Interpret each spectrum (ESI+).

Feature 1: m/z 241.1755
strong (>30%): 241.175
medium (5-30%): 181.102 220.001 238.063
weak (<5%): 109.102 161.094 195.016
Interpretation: Composition C12H26NaO3+; not identified further. Another ion of the same compound would help confirm this. Elutes at 3.7 min.

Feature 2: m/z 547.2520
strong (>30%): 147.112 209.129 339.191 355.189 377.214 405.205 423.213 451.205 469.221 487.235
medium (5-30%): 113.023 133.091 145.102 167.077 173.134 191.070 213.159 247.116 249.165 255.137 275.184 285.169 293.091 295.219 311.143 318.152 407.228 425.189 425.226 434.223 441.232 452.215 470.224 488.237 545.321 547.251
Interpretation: Best ion formula, uncertain: C29H39O10+. Estimated probability 0.65. Elutes at 3.7 min.
Fragment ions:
  m/z 113.023 C5H5O3+
  m/z 145.102 C11H13+
  m/z 191.070 C11H11O3+
  m/z 247.116 C11H19O6+
  m/z 249.165 C19H21+
  m/z 255.137 C17H19O2+
  m/z 275.184 C14H27O5+
  m/z 285.169 C15H25O5+
  m/z 339.191 C22H27O3+
  m/z 355.189 C22H27O4+
  m/z 377.214 C18H33O8+
  m/z 405.205 C26H29O4+
  m/z 423.213 C26H31O5+
  m/z 469.221 C27H33O7+ (loss of C2H6O3)
  m/z 487.235 C27H35O8+ (loss of C2H4O2)
  m/z 547.251 C29H39O10+ precursor

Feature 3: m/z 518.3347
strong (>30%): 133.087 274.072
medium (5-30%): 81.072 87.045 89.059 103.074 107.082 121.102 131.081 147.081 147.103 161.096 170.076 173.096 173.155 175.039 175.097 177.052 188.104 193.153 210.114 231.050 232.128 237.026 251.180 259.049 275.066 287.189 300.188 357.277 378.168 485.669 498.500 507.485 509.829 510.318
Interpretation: By mass alone: 121.102 C9H13+, 89.059 C4H9O2+, 87.045 C4H7O2+. No formula scored well. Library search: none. Elutes at 3.7 min.

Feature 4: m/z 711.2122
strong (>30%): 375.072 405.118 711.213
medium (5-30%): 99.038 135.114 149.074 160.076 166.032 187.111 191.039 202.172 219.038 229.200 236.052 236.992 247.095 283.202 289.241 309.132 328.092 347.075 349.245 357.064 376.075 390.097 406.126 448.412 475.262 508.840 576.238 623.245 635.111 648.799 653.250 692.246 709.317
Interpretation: Best ion formula, uncertain: C32H39O18+. Estimated probability 0.84. Elutes at 3.7 min.
Fragment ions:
  m/z 187.111 C13H15O+
  m/z 247.095 C14H15O4+
  m/z 309.132 C16H21O6+
  m/z 347.075 C17H15O8+
  m/z 357.064 C11H17O13+
  m/z 405.118 C20H21O9+
  m/z 711.213 C32H39O18+ precursor

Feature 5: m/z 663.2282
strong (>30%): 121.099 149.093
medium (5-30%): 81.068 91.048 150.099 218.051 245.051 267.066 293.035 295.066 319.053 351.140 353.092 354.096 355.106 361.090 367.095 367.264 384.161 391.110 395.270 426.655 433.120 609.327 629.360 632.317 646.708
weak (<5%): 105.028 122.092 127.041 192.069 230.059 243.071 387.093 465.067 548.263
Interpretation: No formula scored well. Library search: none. Elutes at 3.7 min.

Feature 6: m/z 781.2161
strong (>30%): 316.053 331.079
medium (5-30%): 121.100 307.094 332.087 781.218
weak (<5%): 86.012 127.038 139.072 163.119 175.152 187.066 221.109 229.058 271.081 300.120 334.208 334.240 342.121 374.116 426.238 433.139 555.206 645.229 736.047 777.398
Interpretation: Best ion formula, uncertain: C35H41O20+. This scan alone may not settle the call. Estimated probability 0.80. Elutes at 3.7 min.
Fragment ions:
  m/z 121.100 C9H13+
  m/z 307.094 C19H15O4+
  m/z 331.079 C17H15O7+
  m/z 781.218 C35H41O20+ precursor

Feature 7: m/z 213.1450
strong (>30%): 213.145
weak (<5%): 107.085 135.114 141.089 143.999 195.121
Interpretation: Best ion formula, uncertain: C10H22NaO3+. Another ion of the same compound would help confirm this. Elutes at 3.8 min.

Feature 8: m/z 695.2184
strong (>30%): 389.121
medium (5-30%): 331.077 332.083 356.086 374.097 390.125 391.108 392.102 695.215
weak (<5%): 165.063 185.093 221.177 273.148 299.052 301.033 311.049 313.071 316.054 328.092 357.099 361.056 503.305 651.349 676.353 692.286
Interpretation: Best ion formula, uncertain: C32H39O17+. Estimated probability 0.58. Elutes at 3.8 min.
Fragment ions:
  m/z 301.033 C15H9O7+
  m/z 389.121 C20H21O8+
  m/z 391.108 C12H23O14+
  m/z 695.215 C32H39O17+ precursor
Structure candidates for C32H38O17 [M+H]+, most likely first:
  COc1ccc(-c2oc3cc(OC)c(OC)c(OC)c3c(=O)c2OC2OC(COC(=O)CC(C)(O)CC(=O)O)C(O)C(O)C2O)cc1OC, p=7%
  COc1ccc(-c2oc3c(OC)c(OC)c(OC)c(OC)c3c(=O)c2OC2OC(COC(=O)CC(C)(O)CC(=O)O)C(O)C(O)C2O)cc1, p=3%
  other, p=90%

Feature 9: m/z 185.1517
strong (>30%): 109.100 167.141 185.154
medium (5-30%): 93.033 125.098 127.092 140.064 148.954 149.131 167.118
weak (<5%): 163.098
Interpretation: Ion C11H21O2+, likely [M+H]+ of C11H20O2; structure open. This scan alone may not settle the call. Estimated probability 0.92. Elutes at 3.9 min.
Fragment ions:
  m/z 109.100 C8H13+ (loss of C3H8O2)
  m/z 149.131 C11H17+ (loss of 2 H2O)
  m/z 185.154 C11H21O2+ precursor

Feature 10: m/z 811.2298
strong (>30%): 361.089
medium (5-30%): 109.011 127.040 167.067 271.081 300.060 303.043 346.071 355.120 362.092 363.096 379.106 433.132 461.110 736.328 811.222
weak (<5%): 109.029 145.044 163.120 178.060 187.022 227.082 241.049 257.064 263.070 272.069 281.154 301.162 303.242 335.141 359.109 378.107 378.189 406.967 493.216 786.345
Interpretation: Best ion formula, uncertain: C36H43O21+. Likely class: Flavonoids. Estimated probability 0.58. Elutes at 3.9 min.
Fragment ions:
  m/z 109.011 C2H5O5+
  m/z 187.022 C7H7O6+
  m/z 271.081 C12H15O7+
  m/z 281.154 C19H21O2+
  m/z 335.141 C25H19O+
  m/z 355.120 C13H23O11+
  m/z 361.089 C18H17O8+
  m/z 379.106 C11H23O14+
  m/z 433.132 C18H25O12+
  m/z 811.222 C36H43O21+ precursor

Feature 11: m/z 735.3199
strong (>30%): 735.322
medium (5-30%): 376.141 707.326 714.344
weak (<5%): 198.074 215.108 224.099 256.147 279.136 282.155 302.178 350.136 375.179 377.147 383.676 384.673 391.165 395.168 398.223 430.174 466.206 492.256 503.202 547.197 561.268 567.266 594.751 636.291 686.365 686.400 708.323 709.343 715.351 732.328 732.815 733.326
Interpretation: Best ion formula, uncertain: C37H44N8NaO7+. This scan alone may not settle the call. Estimated probability 0.81. Elutes at 3.9 min.
Fragment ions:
  m/z 256.147 C7H19N7NaO2+
  m/z 707.326 C36H44N8NaO6+ (loss of CO)
  m/z 735.322 C37H44N8NaO7+ precursor

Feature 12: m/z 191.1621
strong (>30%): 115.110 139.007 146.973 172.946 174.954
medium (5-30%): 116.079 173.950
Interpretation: Composition C10H23O3+; not identified further. This scan alone may not settle the call. Elutes at 4.0 min.

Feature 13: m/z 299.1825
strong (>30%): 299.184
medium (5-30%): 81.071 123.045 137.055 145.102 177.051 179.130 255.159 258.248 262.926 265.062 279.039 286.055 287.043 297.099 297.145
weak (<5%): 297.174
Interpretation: Best ion formula, uncertain: C16H27O5+. This scan alone may not settle the call. Elutes at 4.0 min.

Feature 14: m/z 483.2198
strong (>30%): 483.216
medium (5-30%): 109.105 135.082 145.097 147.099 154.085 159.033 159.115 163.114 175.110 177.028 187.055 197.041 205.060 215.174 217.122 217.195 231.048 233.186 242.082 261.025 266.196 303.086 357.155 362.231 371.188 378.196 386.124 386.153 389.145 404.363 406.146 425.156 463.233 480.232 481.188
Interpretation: Neutral losses: C12H20O10 to 159.115. No formula scored well. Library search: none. Elutes at 4.0 min.

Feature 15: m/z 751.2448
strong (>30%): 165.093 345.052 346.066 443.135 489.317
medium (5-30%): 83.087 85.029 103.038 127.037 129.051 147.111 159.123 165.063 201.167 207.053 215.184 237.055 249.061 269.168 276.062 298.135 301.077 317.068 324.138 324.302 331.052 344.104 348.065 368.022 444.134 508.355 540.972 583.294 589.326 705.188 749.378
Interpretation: Best ion formula, uncertain: C33H44NaO18+. This scan alone may not settle the call. Estimated probability 0.79. Elutes at 4.0 min.
Fragment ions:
  m/z 85.029 C4H5O2+
  m/z 103.038 C4H7O3+
  m/z 129.051 C4H10NaO3+
  m/z 249.061 C9H13O8+
  m/z 301.077 C9H17O11+
  m/z 317.068 C9H17O12+

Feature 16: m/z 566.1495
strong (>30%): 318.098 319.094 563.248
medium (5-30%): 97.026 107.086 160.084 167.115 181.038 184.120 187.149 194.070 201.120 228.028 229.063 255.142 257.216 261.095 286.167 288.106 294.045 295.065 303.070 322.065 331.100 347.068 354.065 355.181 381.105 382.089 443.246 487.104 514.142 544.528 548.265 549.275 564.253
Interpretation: Best ion formula, uncertain: C25H28NO14+. This scan alone may not settle the call. Estimated probability 0.71. Elutes at 4.0 min.
Fragment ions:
  m/z 107.086 C8H11+
  m/z 187.149 C14H19+
  m/z 229.063 C17H9O+
  m/z 261.095 C11H17O7+
  m/z 288.106 C12H18NO7+
  m/z 294.045 C9H12NO10+
  m/z 295.065 C10H15O10+
  m/z 303.070 C12H15O9+
  m/z 318.098 C16H16NO6+
  m/z 319.094 C20H15O4+
  m/z 331.100 C14H19O9+
  m/z 354.065 C11H16NO12+
  m/z 382.089 C20H16NO7+
  m/z 487.104 C20H23O14+ (loss of C5H5N)

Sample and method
Organism: Citrus sinensis
Instrument: maXis 4G
Study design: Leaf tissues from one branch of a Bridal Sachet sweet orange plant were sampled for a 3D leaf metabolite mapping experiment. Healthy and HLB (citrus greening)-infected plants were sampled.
Sample: extract: ethanol (100%); material: leaf
Data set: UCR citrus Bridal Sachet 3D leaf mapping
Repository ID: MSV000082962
